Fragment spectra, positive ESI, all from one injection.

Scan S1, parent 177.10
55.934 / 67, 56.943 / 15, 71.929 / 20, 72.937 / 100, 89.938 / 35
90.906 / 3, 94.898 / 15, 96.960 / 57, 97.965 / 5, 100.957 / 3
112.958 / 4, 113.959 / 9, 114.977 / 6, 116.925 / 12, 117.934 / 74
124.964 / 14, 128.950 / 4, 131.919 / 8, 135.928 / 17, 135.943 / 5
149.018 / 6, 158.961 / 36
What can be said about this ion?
Likely inorganic or metal-containing ion. (p = 0.80) The spectrum may be mixed. RT 1196 s.

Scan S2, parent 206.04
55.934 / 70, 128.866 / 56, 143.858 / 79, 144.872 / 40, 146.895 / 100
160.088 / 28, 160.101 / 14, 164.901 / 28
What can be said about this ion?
Likely inorganic or metal-containing ion. This scan alone may not settle the call. (p = 0.78). RT 1196 s.

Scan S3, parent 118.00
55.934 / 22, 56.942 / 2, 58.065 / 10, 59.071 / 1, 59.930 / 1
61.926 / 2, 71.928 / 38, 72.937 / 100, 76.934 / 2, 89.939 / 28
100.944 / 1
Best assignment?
Likely inorganic or metal-containing ion. (p = 0.80). RT 1199 s.

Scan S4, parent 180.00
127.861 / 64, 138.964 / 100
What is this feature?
Likely inorganic or metal-containing ion. This scan alone may not settle the call. (p = 0.78). RT 1199 s.

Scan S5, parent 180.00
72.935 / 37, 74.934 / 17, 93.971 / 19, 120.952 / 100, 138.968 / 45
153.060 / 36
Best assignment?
Likely inorganic or metal-containing ion. This scan alone may not settle the call. (p = 0.78). RT 1195 s.

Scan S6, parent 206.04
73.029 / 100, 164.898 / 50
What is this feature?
Likely inorganic or metal-containing ion. This scan alone may not settle the call. (p = 0.78). RT 1198 s.

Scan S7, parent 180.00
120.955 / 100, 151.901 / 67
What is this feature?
Likely inorganic or metal-containing ion. This scan alone may not settle the call. (p = 0.78). RT 1202 s.

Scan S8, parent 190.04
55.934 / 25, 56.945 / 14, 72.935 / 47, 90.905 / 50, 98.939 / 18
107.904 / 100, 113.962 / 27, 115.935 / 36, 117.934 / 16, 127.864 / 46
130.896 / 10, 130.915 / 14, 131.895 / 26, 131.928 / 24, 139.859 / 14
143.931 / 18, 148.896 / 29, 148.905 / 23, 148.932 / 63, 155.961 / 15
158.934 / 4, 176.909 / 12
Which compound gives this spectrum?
Likely inorganic or metal-containing ion. (p = 0.80). RT 1196 s.

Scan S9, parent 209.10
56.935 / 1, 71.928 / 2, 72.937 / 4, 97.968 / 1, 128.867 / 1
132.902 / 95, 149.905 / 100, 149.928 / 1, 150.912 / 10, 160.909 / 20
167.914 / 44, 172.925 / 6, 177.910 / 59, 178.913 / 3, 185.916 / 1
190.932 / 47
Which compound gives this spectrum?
Likely inorganic or metal-containing ion. (p = 0.80). RT 1197 s.

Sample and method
Species: Mus musculus
Instrument: ABI Sciex 5600 TripleTOF
Treatment: untreated control
Genotype: wild type
Material: serum
Sample: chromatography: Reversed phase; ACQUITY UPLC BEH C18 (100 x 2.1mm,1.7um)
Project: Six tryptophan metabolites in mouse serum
